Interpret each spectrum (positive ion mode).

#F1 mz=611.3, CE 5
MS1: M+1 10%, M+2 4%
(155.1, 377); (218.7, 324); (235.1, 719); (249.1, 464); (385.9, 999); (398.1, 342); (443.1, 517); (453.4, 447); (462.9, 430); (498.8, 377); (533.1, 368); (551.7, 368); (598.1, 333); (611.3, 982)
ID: Ion formula probably C24H40N6NaO11+. This spectrum alone may not be enough to confirm it. Retention 10.1 min.

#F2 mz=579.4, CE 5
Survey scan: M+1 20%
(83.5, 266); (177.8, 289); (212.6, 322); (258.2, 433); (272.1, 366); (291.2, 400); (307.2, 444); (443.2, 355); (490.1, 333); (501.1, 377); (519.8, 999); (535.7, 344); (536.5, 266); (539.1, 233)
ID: Reads as multiply charged ion. This ion alone may not settle the call. Estimated probability 0.90. Retention 10.5 min.

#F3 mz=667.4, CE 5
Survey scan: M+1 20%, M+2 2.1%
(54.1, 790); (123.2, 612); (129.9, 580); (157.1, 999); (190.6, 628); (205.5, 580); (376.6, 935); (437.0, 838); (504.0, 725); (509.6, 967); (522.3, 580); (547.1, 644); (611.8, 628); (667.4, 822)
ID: Reads as multiply charged ion. This ion alone may not settle the call. Estimated probability 0.90. Retention 10.5 min.

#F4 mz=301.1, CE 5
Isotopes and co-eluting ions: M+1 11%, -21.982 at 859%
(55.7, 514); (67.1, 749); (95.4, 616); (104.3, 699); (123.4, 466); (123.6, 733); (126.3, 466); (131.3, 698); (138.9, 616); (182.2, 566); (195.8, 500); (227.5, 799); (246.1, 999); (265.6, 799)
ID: Ion formula probably C18H15NaOP+. This ion alone may not settle the call. Retention 10.8 min.

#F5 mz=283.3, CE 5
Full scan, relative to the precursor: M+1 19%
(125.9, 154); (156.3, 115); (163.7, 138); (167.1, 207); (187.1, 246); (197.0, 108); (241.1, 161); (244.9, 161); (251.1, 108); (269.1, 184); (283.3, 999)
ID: The ion is C18H35O2+. Possibly formed in the source. Retention 11.3 min.

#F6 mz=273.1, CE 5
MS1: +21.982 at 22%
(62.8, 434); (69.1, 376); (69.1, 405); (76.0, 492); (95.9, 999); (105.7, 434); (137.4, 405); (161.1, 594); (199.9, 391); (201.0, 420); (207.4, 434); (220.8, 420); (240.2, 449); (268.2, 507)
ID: Ion formula probably C11H17N2O6+. This spectrum alone may not be enough to confirm it. Retention 11.3 min.

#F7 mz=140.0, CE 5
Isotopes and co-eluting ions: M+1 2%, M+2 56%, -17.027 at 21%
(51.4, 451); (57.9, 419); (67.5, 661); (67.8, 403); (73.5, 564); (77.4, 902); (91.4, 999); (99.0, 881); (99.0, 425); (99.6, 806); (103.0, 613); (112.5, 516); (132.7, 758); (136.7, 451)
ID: Reads as inorganic or metal-containing ion. This scan alone may not settle the call. Estimated probability 0.76. Retention 11.4 min.

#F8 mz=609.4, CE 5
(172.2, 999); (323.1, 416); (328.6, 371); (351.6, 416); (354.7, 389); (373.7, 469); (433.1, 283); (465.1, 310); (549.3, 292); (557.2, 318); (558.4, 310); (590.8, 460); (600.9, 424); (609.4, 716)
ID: Reads as multiply charged ion. This ion alone may not settle the call. Estimated probability 0.90. The spectrum may be mixed. Retention 11.7 min.

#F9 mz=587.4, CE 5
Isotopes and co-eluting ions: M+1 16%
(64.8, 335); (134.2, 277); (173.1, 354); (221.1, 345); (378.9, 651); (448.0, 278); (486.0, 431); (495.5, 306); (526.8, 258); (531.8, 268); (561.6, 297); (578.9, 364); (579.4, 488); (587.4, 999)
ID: Reads as multiply charged ion. This ion alone may not settle the call. Estimated probability 0.90. Retention 11.7 min.

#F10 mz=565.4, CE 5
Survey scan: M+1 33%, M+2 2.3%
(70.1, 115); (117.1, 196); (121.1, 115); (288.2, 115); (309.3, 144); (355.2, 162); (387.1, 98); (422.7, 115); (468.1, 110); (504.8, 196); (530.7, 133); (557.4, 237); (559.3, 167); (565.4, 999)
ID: Reads as multiply charged ion. This ion alone may not settle the call. Estimated probability 0.90. Retention 11.7 min.

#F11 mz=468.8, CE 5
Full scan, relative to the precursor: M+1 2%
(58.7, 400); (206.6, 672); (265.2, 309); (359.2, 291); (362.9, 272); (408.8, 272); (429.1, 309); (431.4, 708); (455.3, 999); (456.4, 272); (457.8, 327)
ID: Reads as multiply charged ion. This ion alone may not settle the call. Estimated probability 0.90. Retention 11.8 min.

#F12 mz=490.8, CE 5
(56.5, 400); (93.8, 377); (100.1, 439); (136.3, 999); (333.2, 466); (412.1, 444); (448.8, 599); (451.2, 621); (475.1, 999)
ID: Reads as multiply charged ion. This ion alone may not settle the call. Estimated probability 0.90. The spectrum may be mixed. Retention 11.8 min.

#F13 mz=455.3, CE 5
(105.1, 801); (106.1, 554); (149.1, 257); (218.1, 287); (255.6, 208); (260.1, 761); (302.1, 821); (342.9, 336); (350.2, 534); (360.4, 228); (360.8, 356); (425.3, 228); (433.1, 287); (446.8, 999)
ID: Reads as multiply charged ion. This ion alone may not settle the call. Estimated probability 0.90. The spectrum may be mixed. Retention 11.9 min.

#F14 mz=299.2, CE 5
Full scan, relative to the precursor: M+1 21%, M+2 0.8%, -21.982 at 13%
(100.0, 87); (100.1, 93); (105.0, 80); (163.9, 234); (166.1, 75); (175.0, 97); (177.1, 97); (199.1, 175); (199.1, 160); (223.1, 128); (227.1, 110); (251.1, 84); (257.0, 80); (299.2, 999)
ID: Ion formula probably C12H28O6P+. Possibly formed in the source. Retention 12.0 min.

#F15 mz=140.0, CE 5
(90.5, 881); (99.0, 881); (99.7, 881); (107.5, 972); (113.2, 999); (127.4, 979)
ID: Reads as inorganic or metal-containing ion. This scan alone may not settle the call. Estimated probability 0.72. Retention 12.4 min.

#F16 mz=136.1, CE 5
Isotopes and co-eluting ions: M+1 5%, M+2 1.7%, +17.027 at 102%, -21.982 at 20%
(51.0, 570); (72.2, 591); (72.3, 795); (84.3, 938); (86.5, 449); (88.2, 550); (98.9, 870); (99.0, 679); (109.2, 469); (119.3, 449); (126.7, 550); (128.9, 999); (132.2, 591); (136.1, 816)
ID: Ion formula probably C5H14NOS+. This spectrum alone may not be enough to confirm it. Retention 13.5 min.

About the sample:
Acquired on: Waters SYNAPT G2-S
